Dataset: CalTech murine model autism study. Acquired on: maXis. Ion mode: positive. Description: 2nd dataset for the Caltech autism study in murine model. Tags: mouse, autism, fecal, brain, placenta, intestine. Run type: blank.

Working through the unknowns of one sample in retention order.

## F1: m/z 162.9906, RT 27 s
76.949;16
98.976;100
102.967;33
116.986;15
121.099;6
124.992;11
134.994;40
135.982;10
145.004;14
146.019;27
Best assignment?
Reads as inorganic or metal-containing ion. Confidence 0.80.

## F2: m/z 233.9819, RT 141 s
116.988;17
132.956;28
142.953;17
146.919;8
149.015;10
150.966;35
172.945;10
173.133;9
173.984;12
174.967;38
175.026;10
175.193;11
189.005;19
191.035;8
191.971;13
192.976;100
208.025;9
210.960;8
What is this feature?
Losses from the precursor: C2H2O to 191.971.

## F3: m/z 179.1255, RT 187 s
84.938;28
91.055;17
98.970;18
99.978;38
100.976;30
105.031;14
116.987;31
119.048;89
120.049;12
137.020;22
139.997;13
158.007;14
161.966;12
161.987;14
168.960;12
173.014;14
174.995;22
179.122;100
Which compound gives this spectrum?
Tentative composition C11H16NO+. What was isolated is the M+1 isotope of that ion.

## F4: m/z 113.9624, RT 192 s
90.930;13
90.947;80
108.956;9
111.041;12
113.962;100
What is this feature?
Reads as inorganic or metal-containing ion. This scan alone may not settle the call. Confidence 0.51.

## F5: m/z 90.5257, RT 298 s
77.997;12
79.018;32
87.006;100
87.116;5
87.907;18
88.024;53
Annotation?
No confident match or formula.

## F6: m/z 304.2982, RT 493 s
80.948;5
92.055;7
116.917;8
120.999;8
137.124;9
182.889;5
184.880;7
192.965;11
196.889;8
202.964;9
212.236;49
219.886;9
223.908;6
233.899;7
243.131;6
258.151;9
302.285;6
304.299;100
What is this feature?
Tentatively Benzododecinium, CCCCCCCCCCCC[N+](C)(C)Cc1ccccc1 or a related isomer (C21H38N, [M]+).

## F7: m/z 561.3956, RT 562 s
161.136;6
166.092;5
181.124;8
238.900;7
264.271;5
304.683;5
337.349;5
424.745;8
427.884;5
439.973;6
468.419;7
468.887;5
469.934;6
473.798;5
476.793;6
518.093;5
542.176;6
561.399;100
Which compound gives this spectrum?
Tentative composition C28H58NaO9+. This ion alone may not settle the call.

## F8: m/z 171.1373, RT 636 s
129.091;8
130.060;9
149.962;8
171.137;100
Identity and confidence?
Tentative composition C10H19O2+.

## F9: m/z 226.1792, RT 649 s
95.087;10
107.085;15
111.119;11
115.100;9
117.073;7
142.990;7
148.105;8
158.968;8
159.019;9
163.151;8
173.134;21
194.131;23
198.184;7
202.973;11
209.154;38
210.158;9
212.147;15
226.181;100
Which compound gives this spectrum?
Tentative composition C13H24NO2+.

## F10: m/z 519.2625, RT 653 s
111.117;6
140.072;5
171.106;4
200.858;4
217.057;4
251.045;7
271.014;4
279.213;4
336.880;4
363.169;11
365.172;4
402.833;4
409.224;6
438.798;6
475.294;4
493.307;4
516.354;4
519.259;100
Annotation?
No annotation.

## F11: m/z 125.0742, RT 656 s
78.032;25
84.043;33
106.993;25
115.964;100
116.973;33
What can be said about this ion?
Reads as inorganic or metal-containing ion. This scan alone may not settle the call. Confidence 0.64.

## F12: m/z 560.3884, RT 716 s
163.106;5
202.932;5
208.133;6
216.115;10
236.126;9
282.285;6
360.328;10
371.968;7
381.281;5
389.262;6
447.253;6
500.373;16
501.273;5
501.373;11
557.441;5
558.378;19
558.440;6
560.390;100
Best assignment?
No annotation.

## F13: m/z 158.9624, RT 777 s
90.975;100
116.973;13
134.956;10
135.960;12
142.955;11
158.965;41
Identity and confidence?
Reads as salt cluster ion (C2H2O4Na3+). This scan alone may not settle the call. Confidence 0.90.

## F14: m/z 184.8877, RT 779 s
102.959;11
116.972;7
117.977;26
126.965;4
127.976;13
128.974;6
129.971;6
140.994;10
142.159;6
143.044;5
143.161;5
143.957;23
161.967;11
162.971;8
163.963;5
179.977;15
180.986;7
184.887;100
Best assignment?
No confident match or formula.

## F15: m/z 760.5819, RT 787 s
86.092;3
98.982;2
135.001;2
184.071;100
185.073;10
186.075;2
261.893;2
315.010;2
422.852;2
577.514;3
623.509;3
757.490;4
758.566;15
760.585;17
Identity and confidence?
Ion formula C42H83NO8P+; adduct and structure open. This scan alone may not settle the call.

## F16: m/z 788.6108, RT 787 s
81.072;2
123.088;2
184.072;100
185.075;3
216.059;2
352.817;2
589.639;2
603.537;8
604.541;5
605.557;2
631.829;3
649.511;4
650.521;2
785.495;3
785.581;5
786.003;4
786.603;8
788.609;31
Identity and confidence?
Probably PC 36:1, C44H86NO8P, as [M+H]+. Confidence 0.85.
Peak assignments: 649.511 = C36H74O7P+ loss of C8H13NO; 184.072 = C5H15NO4P+

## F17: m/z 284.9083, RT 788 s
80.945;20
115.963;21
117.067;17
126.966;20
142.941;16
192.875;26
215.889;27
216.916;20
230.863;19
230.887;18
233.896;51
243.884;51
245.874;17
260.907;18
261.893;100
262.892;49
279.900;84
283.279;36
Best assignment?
Reads as inorganic or metal-containing ion. This scan alone may not settle the call. Confidence 0.60.

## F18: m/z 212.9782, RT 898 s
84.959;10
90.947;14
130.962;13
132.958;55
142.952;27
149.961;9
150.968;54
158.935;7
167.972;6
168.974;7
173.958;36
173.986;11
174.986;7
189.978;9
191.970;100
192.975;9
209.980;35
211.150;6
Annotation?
Reads as inorganic or metal-containing ion. Confidence 0.80.

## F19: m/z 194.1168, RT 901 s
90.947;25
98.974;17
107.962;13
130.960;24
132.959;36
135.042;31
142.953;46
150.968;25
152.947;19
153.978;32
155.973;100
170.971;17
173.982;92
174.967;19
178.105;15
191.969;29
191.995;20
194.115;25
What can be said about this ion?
Tentative composition C11H16NO2+. Some main peaks are unassigned, so the spectrum may be mixed.
